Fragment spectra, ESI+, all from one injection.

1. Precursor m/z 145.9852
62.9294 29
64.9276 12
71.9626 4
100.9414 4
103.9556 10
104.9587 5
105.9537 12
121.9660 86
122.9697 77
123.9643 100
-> Likely inorganic or metal-containing ion. (p = 0.80). Eluted at 11.1 min.

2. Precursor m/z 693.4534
55.0547 9 C4H7+
57.0704 16 C4H9+
67.0545 8 C5H7+
71.0859 12 C5H11+
81.0701 11 C6H9+
83.0856 22 C6H11+
85.1012 9 C6H13+
95.0855 12 C7H11+
97.1012 40 C7H13+
107.0856 12 C8H11+
125.0960 53
189.1120 35 C9H17O4+
211.0940 92 C9H16NaO4+
227.1279 46 C12H19O4+
249.1098 11 C12H18NaO4+
437.2136 33 C21H34NaO8+
505.3499 51 C28H50NaO6+
693.4531 100 C37H66NaO10+ precursor
-> Tentative composition C37H66NaO10+. Eluted at 8.9 min.

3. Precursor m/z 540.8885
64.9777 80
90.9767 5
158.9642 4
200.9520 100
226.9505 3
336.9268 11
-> Likely inorganic or metal-containing ion. (p = 0.80). Eluted at 11.9 min.

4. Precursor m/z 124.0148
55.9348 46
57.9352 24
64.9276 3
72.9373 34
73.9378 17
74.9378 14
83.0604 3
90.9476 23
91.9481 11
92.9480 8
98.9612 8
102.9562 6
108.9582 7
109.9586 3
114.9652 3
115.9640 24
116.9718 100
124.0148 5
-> Likely inorganic or metal-containing ion. (p = 0.80). Eluted at 12.0 min.

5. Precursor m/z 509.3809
55.0546 6 C4H7+
57.0704 10 C4H9+
69.0704 6 C5H9+
81.0699 17 C6H9+
93.0697 6 C7H9+
95.0854 11 C7H11+
97.0649 9 C6H9O+
97.1013 10 C7H13+
99.0442 13 C5H7O2+
101.0601 6 C5H9O2+
107.0858 6 C8H11+
133.1021 6
167.1066 11 C10H15O2+
191.1059 7 C12H15O2+
207.1021 11 C12H15O3+
209.1172 14 C12H17O3+
225.1112 8 C12H17O4+
509.3810 100 C28H54NaO6+ precursor
-> Tentative composition C28H54NaO6+. This ion alone may not settle the call. (p = 0.71). Eluted at 8.9 min.

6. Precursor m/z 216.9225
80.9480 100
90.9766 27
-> Probably not a sample metabolite as such: salt cluster ion, C2H2O4ClNa4+. This scan alone may not settle the call. (p = 0.95). Eluted at 11.8 min.

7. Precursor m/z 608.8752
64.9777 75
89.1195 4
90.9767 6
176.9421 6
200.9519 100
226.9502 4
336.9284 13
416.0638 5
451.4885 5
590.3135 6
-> Likely inorganic or metal-containing ion. (p = 0.80). Eluted at 11.8 min.

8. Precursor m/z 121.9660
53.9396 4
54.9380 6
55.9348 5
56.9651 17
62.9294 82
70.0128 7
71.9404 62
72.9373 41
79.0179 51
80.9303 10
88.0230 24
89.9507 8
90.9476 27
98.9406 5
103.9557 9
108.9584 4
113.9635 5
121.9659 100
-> Likely inorganic or metal-containing ion. (p = 0.80). Eluted at 11.9 min.

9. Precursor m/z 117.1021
72.0446 44 C3H6NO+
74.0966 100 C4H12N+
75.1001 4
100.0756 58 C5H10NO+
117.1023 27 C5H13N2O+ precursor
-> Likely 1,1-diethylurea, CCN(CC)C(N)=O (C5H12N2O, [M+H]+). Likely class: Organic carbonic acids and derivatives. (p = 0.75). Eluted at 11.8 min.
Ranked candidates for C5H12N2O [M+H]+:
- 1,1-diethylurea, CCN(CC)C(N)=O (75%)
- other (25%)

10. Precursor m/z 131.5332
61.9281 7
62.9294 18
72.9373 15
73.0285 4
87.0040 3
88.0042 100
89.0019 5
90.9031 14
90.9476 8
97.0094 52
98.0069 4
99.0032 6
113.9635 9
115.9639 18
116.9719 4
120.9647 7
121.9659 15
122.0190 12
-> Likely inorganic or metal-containing ion. This scan alone may not settle the call. (p = 0.78). Eluted at 12.0 min.

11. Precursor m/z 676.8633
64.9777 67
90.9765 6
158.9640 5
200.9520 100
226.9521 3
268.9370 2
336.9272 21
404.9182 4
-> Likely inorganic or metal-containing ion. (p = 0.80). Eluted at 11.9 min.

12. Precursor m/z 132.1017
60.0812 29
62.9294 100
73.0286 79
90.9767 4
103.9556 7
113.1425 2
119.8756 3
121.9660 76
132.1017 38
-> C6H14NO2+; most likely C6H14NO2 as [M]+. No structure assigned. Much of the strong signal is not assigned to this ion. Eluted at 11.6 min.

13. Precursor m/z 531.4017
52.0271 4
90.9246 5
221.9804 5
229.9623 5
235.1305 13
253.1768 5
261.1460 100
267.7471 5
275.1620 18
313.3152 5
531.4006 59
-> Tentative formulas, best first: C31H56NaO5+ (61% of fragment height). Eluted at 9.4 min.

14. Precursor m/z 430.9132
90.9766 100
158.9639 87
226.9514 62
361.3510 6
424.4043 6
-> Probably not a sample metabolite as such: salt cluster ion, C6H6O12Na7+. (p = 0.84). Eluted at 11.4 min.

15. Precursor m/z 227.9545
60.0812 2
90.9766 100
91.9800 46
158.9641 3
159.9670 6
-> Likely inorganic or metal-containing ion. (p = 0.80). Eluted at 11.8 min.

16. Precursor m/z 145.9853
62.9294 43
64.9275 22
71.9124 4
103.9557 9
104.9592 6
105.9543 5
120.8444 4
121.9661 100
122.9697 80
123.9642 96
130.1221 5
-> Likely inorganic or metal-containing ion. (p = 0.80). Eluted at 10.7 min.

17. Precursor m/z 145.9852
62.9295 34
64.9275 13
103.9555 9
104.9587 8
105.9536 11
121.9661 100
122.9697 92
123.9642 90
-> Likely inorganic or metal-containing ion. (p = 0.80). Eluted at 11.5 min.

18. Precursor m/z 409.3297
57.0704 39 C4H9+
67.0545 15 C5H7+
69.0701 15 C5H9+
71.0857 35 C5H11+
79.0544 18 C6H7+
81.0701 48 C6H9+
83.0856 17 C6H11+
85.1012 24 C6H13+
95.0855 40 C7H11+
97.0648 53 C6H9O+
97.1010 27 C7H13+
109.1010 28 C8H13+
111.1171 13 C8H15+
123.1165 12 C9H15+
125.0596 100 C7H9O2+
143.0702 56 C7H11O3+
153.0908 13 C9H13O2+
209.2440 7
-> C25H45O4+; most likely C25H44O4 as [M+H]+. No structure assigned. (p = 0.84). Eluted at 9.0 min.
Ranked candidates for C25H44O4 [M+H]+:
- (2-ethyl-4-hydroxy-5-methylfuran-3-yl) octadecanoate, CCCCCCCCCCCCCCCCCC(=O)Oc1c(CC)oc(C)c1O (21%)
- (5-ethyl-4-hydroxy-2-methylfuran-3-yl) octadecanoate, CCCCCCCCCCCCCCCCCC(=O)Oc1c(C)oc(CC)c1O (13%)
- other (66%)

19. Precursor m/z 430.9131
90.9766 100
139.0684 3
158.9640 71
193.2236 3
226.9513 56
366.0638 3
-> Probably not a sample metabolite as such: salt cluster ion, C6H6O12Na7+. (p = 0.84). Eluted at 11.8 min.

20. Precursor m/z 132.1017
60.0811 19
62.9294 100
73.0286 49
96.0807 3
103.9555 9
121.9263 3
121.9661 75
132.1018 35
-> C6H14NO2+; most likely C6H14NO2 as [M]+. No structure assigned. Much of the strong signal is not assigned to this ion. Eluted at 10.8 min.

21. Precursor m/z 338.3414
55.0547 30 C4H7+
57.0703 64 C4H9+
69.0702 87 C5H9+
71.0857 48 C5H11+
81.0700 50 C6H9+
83.0856 94 C6H11+
85.1012 25 C6H13+
95.0854 55 C7H11+
97.1012 83 C7H13+
109.1011 40 C8H13+
111.1167 35 C8H15+
114.0913 28 C6H12NO+
121.1011 34 C9H13+
135.1167 37 C10H15+
149.1326 25 C11H17+
303.3044 36 C22H39+
321.3147 42 C22H41O+
338.3416 100 C22H44NO+ precursor
-> C22H44NO+; most likely C22H43NO as [M+H]+. No structure assigned. Likely class: Fatty Acyls. (p = 0.95). Eluted at 9.1 min.

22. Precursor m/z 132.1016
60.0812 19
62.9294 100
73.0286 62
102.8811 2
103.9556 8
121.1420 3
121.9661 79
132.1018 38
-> C6H14NO2+; most likely C6H14NO2 as [M]+. No structure assigned. Much of the strong signal is not assigned to this ion. Eluted at 11.2 min.

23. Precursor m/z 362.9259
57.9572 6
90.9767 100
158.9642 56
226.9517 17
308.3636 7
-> Likely inorganic or metal-containing ion. (p = 0.80). Eluted at 11.5 min.

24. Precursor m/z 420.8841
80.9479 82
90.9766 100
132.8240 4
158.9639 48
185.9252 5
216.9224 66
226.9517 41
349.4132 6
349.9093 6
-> Likely inorganic or metal-containing ion. (p = 0.80). Eluted at 11.8 min.

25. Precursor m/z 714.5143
55.0546 11 C4H7+
67.0546 10 C5H7+
69.0702 7 C5H9+
83.0856 17 C6H11+
91.8700 6
95.0850 8 C7H11+
97.1013 49 C7H13+
107.0854 11 C8H11+
125.0960 48
135.0804 7 C9H11O+
153.0910 10 C9H13O2+
171.1020 13 C9H15O3+
189.1119 50 C9H17O4+
227.1276 100 C12H19O4+
397.2219 26 C21H33O7+
415.2328 30 C21H35O8+
491.3705 8
509.3831 25 C30H53O6+
-> Tentative composition C39H72NO10+. Eluted at 9.0 min.

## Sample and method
Source given for the study: environmental samples
Mass spectrometer: Q Exactive
Sample: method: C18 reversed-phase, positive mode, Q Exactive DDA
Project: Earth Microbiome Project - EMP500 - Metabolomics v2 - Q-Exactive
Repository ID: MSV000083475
